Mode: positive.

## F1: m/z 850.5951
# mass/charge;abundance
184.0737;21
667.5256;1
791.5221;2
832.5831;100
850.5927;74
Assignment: A weak lead: PC 40:6;O, C48H84NO9P, [M+H]+. (p = 0.53). Eluted at 5.2 min.

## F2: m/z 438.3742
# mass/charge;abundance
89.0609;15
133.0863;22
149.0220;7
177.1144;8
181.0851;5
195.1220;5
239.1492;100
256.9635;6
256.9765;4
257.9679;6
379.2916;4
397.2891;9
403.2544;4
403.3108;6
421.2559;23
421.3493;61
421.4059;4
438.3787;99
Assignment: Precursor loses NH3 to 421.3493. Fragments with one fitting formula: 89.0609 C4H9O2+. Eluted at 5.2 min.

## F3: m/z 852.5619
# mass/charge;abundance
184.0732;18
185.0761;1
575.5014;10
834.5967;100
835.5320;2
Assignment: The ion is C43H83NO13P+. A better scan would help confirm this. Some main peaks are unassigned, so the spectrum may be mixed. Eluted at 5.3 min.

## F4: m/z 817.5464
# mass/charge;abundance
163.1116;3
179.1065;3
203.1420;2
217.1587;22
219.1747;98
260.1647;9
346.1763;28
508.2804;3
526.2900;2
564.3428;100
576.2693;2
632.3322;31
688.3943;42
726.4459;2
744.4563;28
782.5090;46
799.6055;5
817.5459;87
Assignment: Likely formula C48H69N3O7 ([M+NH4]+, ion C48H73N4O7+). Likely class: Benzene and substituted derivatives. (p = 0.74). Eluted at 5.3 min.
Ranked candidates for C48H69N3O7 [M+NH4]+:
- 12% CC(C)(C)c1cc(Cn2c(=O)n(Cc3cc(C(C)(C)C)c(O)c(C(C)(C)C)c3)c(=O)n(C(O)c3cc(C(C)(C)C)c(O)c(C(C)(C)C)c3)c2=O)cc(C(C)(C)C)c1O (in silico)
- 4% CC(C)(C)c1cc(Cn2c(=O)n(Cc3cc(C(C)(C)C)c(O)c(C(C)(C)C)c3)c(=O)n(Cc3cc(C(C)(C)C)c(O)c(C(C)(C)CO)c3)c2=O)cc(C(C)(C)C)c1O (in silico)
- 84% not listed

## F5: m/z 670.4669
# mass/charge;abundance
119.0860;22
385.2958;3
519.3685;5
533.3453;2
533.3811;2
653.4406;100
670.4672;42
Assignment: Likely formula C40H60O7 ([M+NH4]+, ion C40H64NO7+). (p = 0.79). Eluted at 5.4 min.
Ranked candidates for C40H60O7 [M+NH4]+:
- 30% CCCCCCCCCCCCCCCCCC(=O)OCC(O)C1OC(c2ccc(C)cc2)OC2COC(c3ccc(C)cc3)OC21
- 3% CCCCCCCCCCCCCCCCCC(=O)OCC(O)C1OC(c2ccc(C)c(C)c2)OC2COC(c3ccccc3)OC21 (in silico)
- 3% CCCCCCCCCCCCCCCC(=O)OCC(O)C1OC(c2ccc(CC)cc2)OC2COC(c3ccc(CC)cc3)OC21 (in silico)
- 64% not listed

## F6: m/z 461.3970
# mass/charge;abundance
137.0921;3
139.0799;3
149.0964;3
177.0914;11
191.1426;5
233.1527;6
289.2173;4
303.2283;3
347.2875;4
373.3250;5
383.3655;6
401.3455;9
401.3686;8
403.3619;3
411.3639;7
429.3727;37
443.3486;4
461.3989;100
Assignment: Best ion formula, uncertain: C30H53O3+. (p = 0.84). Eluted at 5.5 min.

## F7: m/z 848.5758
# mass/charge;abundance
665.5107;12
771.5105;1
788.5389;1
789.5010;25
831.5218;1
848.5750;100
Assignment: Probably PC 38:4;O, C46H84NO9P, as [M+Na]+. (p = 0.88). Eluted at 5.5 min.

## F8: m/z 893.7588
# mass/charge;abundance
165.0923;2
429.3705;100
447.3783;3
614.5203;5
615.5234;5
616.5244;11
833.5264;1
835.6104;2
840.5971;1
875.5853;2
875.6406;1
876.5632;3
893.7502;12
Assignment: Best ion formula, uncertain: C58H101O6+. A better scan would help confirm this. Eluted at 5.6 min.

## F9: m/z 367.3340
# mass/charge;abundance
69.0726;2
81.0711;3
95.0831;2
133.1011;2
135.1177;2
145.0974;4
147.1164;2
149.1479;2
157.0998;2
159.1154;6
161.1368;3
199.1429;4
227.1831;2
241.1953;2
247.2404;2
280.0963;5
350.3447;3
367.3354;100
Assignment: Best ion formula, uncertain: C27H43+. Eluted at 5.6 min.

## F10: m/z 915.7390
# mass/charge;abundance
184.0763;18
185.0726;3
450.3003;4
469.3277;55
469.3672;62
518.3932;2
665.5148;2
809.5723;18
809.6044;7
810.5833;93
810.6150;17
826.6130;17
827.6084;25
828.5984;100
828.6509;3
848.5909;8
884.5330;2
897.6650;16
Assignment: Best ion formula, uncertain: C58H100NaO6+. A better scan would help confirm this. Eluted at 5.6 min.

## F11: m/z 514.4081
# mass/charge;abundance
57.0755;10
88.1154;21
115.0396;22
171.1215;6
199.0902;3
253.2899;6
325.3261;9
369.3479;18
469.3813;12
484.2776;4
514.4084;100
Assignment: Best ion formula, uncertain: C29H56NO6+. Eluted at 5.6 min.

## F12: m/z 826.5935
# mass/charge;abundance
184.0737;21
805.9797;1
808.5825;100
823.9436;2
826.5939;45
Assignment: Probably PC 38:4;O, C46H84NO9P, as [M+H]+. (p = 0.71). Eluted at 5.7 min.

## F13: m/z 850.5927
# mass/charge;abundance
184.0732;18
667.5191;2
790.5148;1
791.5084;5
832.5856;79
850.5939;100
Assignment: A weak lead: PC 40:6;O, C48H84NO9P, [M+H]+. (p = 0.64). Eluted at 5.7 min.

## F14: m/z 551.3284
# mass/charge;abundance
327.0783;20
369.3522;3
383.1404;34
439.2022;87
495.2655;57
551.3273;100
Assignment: [M+H]+ of C34H47O4P; best candidate, uncertain: bis(2,4-ditert-butylphenyl) phenyl phosphate, CC(C)(C)c1ccc(OP(=O)(Oc2ccccc2)Oc2ccc(C(C)(C)C)cc2C(C)(C)C)c(C(C)(C)C)c1. Likely class: Organic phosphoric acids and derivatives. (p = 0.55). Eluted at 5.7 min.
Ranked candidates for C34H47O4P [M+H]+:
- 55% bis(2,4-ditert-butylphenyl) phenyl phosphate, CC(C)(C)c1ccc(OP(=O)(Oc2ccccc2)Oc2ccc(C(C)(C)C)cc2C(C)(C)C)c(C(C)(C)C)c1
- 45% not listed

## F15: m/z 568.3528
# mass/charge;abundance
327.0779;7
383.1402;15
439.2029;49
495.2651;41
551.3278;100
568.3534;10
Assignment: Likely formula C34H47O4P ([M+NH4]+, ion C34H51NO4P+). (p = 0.90). Eluted at 5.7 min.
Ranked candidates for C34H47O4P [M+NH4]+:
- 22% bis(2,4-ditert-butylphenyl) phenyl phosphate, CC(C)(C)c1ccc(OP(=O)(Oc2ccccc2)Oc2ccc(C(C)(C)C)cc2C(C)(C)C)c(C(C)(C)C)c1
- 12% CC(C)(C)c1ccc(OP(=O)(Oc2ccc(C(C)(C)C)cc2)Oc2ccc(C(C)(C)C)cc2C(C)(C)C)cc1 (in silico)
- 66% not listed

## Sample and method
Species: Rattus norvegicus
Material: plasma
Feeding state: Fed
Time: 52 weeks of diet
Method: reversed phase LC-QTOF
Genotype: low capacity runner
Treatment: caloric restriction 40%
Dataset: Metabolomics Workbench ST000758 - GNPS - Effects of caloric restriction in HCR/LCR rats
